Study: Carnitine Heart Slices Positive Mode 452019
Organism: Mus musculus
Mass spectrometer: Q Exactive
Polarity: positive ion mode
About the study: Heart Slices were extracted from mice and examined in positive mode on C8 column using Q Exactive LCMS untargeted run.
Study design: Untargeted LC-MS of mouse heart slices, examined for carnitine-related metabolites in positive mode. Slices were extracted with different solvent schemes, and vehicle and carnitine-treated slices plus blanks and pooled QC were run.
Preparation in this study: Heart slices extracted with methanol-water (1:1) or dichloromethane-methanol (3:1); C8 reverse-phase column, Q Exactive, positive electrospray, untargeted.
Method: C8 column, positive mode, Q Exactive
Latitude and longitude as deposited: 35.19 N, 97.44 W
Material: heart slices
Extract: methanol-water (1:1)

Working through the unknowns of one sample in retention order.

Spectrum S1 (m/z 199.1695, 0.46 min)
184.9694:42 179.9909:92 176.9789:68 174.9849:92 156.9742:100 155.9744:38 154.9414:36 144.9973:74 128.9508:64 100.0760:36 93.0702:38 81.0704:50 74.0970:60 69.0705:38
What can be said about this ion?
By mass alone: 81.0704 C6H9+, 69.0705 C5H9+.

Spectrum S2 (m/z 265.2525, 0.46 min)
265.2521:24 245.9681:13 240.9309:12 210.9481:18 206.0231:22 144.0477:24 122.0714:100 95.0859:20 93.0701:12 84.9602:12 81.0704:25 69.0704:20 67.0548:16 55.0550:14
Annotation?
Ion formula probably C18H33O+.

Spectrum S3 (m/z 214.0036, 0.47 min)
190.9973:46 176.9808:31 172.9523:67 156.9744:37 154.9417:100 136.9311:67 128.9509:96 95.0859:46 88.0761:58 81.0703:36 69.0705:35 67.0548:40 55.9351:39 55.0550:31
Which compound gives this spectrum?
Unassigned.

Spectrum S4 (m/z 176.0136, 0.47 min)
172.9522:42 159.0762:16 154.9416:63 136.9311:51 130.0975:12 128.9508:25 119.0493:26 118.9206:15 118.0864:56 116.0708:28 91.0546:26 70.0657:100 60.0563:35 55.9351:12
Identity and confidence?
Likely inorganic or metal-containing ion. This scan alone may not settle the call. (p = 0.78)

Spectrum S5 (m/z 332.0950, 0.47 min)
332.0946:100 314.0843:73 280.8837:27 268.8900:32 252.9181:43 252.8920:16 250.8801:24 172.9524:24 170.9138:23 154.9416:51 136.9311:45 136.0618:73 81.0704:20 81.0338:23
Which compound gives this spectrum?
Ion formula probably C11H19NNaO9+. This scan alone may not settle the call.

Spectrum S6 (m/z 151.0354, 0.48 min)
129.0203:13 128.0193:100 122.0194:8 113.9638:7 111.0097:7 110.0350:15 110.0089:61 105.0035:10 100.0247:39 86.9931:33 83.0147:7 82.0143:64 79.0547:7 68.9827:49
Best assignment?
By mass alone: 79.0547 C6H7+.

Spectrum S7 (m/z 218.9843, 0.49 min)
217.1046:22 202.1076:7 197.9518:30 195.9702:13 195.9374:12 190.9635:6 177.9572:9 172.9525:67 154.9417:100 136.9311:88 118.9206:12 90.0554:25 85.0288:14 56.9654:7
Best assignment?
Likely inorganic or metal-containing ion. (p = 0.80)

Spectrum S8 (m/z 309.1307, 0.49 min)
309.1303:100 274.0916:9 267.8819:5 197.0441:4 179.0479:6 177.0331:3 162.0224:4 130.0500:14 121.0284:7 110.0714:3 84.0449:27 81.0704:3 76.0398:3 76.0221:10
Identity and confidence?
Ion formula probably C14H22NaO6+. This ion alone may not settle the call.
